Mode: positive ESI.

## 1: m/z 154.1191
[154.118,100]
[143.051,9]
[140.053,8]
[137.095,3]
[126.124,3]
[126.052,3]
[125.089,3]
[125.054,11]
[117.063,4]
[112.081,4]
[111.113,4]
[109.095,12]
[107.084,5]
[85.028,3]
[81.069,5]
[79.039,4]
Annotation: Mass differences fit CO to 126.124, HNCO to 111.113. Small ions: 79.039 C2H7O3+. Formula: undetermined. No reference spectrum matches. Elutes at 2.5 min.

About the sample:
Organism or sample type: Homo sapiens
Mass spectrometer: maXis
Clinical group: healthy
Material: skin
Title: DrugMetabolism
